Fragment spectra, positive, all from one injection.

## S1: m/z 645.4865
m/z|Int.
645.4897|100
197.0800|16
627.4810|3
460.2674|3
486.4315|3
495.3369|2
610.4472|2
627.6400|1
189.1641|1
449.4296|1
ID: Tentative composition C36H70O7P+. Estimated probability 0.54. tR 9.5 min.
Peaks:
189.1641: C14H21+
197.0800: C10H13O4+
645.4897: C36H70O7P+ (precursor)

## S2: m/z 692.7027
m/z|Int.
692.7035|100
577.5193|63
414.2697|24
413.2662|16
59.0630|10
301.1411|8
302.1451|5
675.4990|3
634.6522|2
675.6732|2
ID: Tentative composition C44H90N3O2+. Another ion of the same compound would help confirm this. tR 8.9 min.

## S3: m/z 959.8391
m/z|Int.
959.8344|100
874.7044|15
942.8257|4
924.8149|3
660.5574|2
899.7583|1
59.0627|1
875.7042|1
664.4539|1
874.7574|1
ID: Tentative composition C59H111N2O7+. Another ion of the same compound would help confirm this. tR 10.0 min.

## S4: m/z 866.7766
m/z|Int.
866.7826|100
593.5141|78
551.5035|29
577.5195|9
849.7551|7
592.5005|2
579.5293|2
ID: Tentative composition C53H104NO7+. tR 9.7 min.
Peaks:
551.5035: C35H67O4+
577.5195: C37H69O4+
593.5141: C37H69O5+
849.7551: C53H101O7+
866.7826: C53H104NO7+ (precursor)

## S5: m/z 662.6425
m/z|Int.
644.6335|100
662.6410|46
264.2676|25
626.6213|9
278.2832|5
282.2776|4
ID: A weak lead: Cer 43:2;O2, C43H83NO3, [M+H]+. Estimated probability 0.57. tR 8.7 min.
Peaks:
264.2676: C18H34N+
278.2832: C19H36N+
626.6213: C43H80NO+
644.6335: C43H82NO2+
662.6410: C43H84NO3+ (precursor)

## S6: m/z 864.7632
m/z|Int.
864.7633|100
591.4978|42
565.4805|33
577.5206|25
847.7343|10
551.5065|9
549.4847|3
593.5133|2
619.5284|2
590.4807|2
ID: Tentative composition C53H102NO7+. tR 9.4 min.
Peaks:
549.4847: C35H65O4+
551.5065: C35H67O4+
565.4805: C35H65O5+
577.5206: C37H69O4+
591.4978: C37H67O5+
593.5133: C37H69O5+
619.5284: C39H71O5+
847.7343: C53H99O7+
864.7633: C53H102NO7+ (precursor)

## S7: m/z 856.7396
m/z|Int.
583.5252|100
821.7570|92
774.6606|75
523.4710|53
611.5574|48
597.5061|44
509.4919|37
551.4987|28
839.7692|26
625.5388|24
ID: Tentative composition C54H98NO6+. Likely class: Glycerolipids. Estimated probability 0.80. tR 10.0 min.
Peaks:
509.4919: C33H65O3+
523.4710: C33H63O4+
597.5061: C36H69O6+
611.5574: C38H75O5+
625.5388: C38H73O6+
774.6606: C48H88NO6+

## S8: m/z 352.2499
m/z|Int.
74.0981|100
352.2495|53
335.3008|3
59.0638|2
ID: The ion is C20H34NO4+. A better scan would help confirm this. tR 8.7 min.

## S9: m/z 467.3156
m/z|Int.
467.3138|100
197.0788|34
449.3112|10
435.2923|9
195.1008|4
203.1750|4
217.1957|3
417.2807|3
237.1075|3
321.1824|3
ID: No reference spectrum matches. No formula scored well. tR 9.5 min.

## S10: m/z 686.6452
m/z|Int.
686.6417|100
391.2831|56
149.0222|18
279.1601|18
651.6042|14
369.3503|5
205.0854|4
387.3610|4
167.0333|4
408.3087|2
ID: Tentative composition C43H85NNaO3+. Another ion of the same compound would help confirm this. tR 9.1 min.

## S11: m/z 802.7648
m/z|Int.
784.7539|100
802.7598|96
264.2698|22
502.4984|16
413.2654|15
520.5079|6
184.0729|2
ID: [M+H]+ of C52H99NO4; a weak lead is CCCCCCCCC=CCCCCCCCC(=O)OCC(NC(=O)CCCCCCCCCCCCCCC)C(O)C=CCCCCCCCCCCCCC or something close to it. Estimated probability 0.50. tR 9.7 min.
Candidates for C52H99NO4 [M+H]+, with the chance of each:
CCCCCCCCC=CCCCCCCCC(=O)OCC(NC(=O)CCCCCCCCCCCCCCC)C(O)C=CCCCCCCCCCCCCC (0.50)
CCCCCCCCC=CCCCCCCCC(=O)NC(COC(=O)CCCCCCCCCCCCCCC)C(O)C=CCCCCCCCCCCCCC (0.16)
something else (0.34)
Peaks:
264.2698: C18H34N+
502.4984: C34H64NO+
520.5079: C34H66NO2+
784.7539: C52H98NO3+
802.7598: C52H100NO4+ (precursor)

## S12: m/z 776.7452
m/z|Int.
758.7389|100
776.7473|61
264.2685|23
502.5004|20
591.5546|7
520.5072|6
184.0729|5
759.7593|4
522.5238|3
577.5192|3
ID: [M+H]+ of C50H97NO4; a weak lead is CCCCCCCCCCCCCC=CC(O)C(COC(=O)CCCCCCCCCCCCCCC)NC(=O)CCCCCCCCCCCCCCC or something close to it. Likely class: Fatty Acyls. Estimated probability 0.69. tR 9.6 min.
Candidates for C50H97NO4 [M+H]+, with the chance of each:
CCCCCCCCCCCCCC=CC(O)C(COC(=O)CCCCCCCCCCCCCCC)NC(=O)CCCCCCCCCCCCCCC (0.69)
CCCCCCCCCCCCCC=CC(O)C(CO)N(C(=O)CCCCCCCCCCCCCCC)C(=O)CCCCCCCCCCCCCCC (0.04)
something else (0.27)
Peaks:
264.2685: C18H34N+
502.5004: C34H64NO+
520.5072: C34H66NO2+
758.7389: C50H96NO3+
776.7473: C50H98NO4+ (precursor)

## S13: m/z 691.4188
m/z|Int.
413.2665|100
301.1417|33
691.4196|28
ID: Tentative composition C40H60NaO8+. Estimated probability 0.59. tR 9.2 min.

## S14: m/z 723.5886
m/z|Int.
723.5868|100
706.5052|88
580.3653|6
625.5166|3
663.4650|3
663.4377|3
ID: The ion is C45H80NaO5+. Another ion of the same compound would help confirm this. tR 8.8 min.

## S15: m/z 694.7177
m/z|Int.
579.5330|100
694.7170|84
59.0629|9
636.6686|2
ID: Reads as inorganic or metal-containing ion. Estimated probability 0.80. tR 9.3 min.

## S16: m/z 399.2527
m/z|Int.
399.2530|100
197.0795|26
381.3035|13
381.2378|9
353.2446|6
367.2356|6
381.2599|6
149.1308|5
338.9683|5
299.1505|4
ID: Tentative composition C25H35O4+. tR 9.5 min.

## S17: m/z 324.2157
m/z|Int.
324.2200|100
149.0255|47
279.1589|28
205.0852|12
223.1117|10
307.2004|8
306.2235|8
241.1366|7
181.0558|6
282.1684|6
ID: Tentative composition C18H30NO4+. A better scan would help confirm this. tR 8.8 min.

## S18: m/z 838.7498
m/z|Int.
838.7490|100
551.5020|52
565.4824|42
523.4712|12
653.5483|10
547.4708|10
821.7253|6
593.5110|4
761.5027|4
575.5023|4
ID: Tentative composition C51H100NO7+. tR 9.6 min.
Peaks:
523.4712: C33H63O4+
551.5020: C35H67O4+
565.4824: C35H65O5+
593.5110: C37H69O5+
821.7253: C51H97O7+
838.7490: C51H100NO7+ (precursor)

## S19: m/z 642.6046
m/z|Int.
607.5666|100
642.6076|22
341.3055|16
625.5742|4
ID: Tentative composition C39H80NO5+. tR 8.9 min.
Peaks:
341.3055: C21H41O3+
607.5666: C39H75O4+
642.6076: C39H80NO5+ (precursor)

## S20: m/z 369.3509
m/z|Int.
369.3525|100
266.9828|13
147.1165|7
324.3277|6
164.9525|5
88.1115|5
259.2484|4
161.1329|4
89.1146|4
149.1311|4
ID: The ion is C27H45+. tR 9.6 min.

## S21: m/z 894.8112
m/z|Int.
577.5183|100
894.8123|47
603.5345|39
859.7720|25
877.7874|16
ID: Tentative composition C55H108NO7+. tR 9.6 min.
Peaks:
577.5183: C37H69O4+
859.7720: C55H103O6+
877.7874: C55H105O7+
894.8123: C55H108NO7+ (precursor)

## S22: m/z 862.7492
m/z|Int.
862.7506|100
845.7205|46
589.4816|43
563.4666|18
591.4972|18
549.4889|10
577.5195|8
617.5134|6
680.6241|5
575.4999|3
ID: Ion C53H100NO7+, likely [M+NH4]+ of C53H96O7; structure open. Likely class: Glycerolipids. Estimated probability 0.97. tR 9.3 min.
Peaks:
549.4889: C35H65O4+
563.4666: C35H63O5+
575.4999: C37H67O4+
577.5195: C37H69O4+
589.4816: C37H65O5+
591.4972: C37H67O5+
617.5134: C39H69O5+
845.7205: C53H97O7+
862.7506: C53H100NO7+ (precursor)

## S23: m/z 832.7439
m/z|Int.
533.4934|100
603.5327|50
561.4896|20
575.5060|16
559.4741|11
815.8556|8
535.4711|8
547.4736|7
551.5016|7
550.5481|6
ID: Tentative composition C52H98NO6+. tR 10.1 min.
Peaks:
533.4934: C35H65O3+
535.4711: C34H63O4+
547.4736: C35H63O4+
551.5016: C35H67O4+
559.4741: C36H63O4+
561.4896: C36H65O4+
575.5060: C37H67O4+
603.5327: C39H71O4+

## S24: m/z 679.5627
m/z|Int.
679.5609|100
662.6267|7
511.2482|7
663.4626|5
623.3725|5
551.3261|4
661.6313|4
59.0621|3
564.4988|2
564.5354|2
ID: Tentative composition C45H75O4+. A better scan would help confirm this. tR 8.8 min.

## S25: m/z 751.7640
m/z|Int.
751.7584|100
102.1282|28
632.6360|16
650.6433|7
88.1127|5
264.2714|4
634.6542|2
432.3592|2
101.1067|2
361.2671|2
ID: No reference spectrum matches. Ranked ion formulas (unconfirmed): C48H99N2O3+, score 0.20. Low-mass fragments fit 102.1282 C6H16N+, 101.1067 C5H13N2+, 88.1127 C5H14N+. tR 8.9 min.

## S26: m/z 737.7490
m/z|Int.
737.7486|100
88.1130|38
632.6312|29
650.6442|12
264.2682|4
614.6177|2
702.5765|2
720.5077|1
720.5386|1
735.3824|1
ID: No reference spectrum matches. Ranked ion formulas (unconfirmed): C47H97N2O3+, score 0.40. Low-mass fragments fit 88.1130 C5H14N+. tR 8.9 min.

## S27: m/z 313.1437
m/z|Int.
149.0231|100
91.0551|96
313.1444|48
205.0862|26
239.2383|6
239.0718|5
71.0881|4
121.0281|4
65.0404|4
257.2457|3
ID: [M+H]+ of C19H20O4; probably Benzyl butyl phthalate, CCCCOC(=O)c1ccccc1C(=O)OCc1ccccc1 or a near isomer. Likely class: Benzene and substituted derivatives. Estimated probability 0.80. tR 8.7 min.
Candidates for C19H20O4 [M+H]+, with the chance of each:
Benzyl butyl phthalate, CCCCOC(=O)c1ccccc1C(=O)OCc1ccccc1 (0.44)
something else (0.56)
Peaks:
91.0551: C7H7+
149.0231: C8H5O3+
205.0862: C12H13O3+
239.0718: C15H11O3+
313.1444: C19H21O4+ (precursor)

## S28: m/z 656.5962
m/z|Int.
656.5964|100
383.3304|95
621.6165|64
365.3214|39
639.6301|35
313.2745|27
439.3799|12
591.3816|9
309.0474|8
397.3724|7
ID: Ion C43H78NO3+, likely [M+NH4]+ of C43H74O3; structure open. tR 9.6 min.

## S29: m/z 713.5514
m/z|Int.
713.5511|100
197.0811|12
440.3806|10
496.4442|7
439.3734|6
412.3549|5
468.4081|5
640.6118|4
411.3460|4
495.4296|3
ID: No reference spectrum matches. No formula scored well. tR 9.5 min.

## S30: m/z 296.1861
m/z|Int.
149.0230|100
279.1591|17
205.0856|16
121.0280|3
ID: [M+NH4]+ of C16H22O4; probably Dibutyl phthalate, CCCCOC(=O)c1ccccc1C(=O)OCCCC or a near isomer. Likely class: Benzene and substituted derivatives. Estimated probability 0.90. tR 8.7 min.
Candidates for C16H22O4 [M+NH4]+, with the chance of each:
Dibutyl phthalate, CCCCOC(=O)c1ccccc1C(=O)OCCCC (0.45)
Diisobutyl phthalate, CC(C)COC(=O)c1ccccc1C(=O)OCC(C)C (0.03)
something else (0.52)
Peaks:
149.0230: C8H5O3+
279.1591: C16H23O4+

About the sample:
Sample origin: Mus musculus
Study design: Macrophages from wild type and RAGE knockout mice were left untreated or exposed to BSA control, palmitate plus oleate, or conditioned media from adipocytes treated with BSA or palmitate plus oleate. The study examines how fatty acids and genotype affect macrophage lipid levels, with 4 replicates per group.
Sample metadata: genotype: RAGE knockout; material: macrophages; method: QTOF positive mode; treatment: palmitate + oleate
Study: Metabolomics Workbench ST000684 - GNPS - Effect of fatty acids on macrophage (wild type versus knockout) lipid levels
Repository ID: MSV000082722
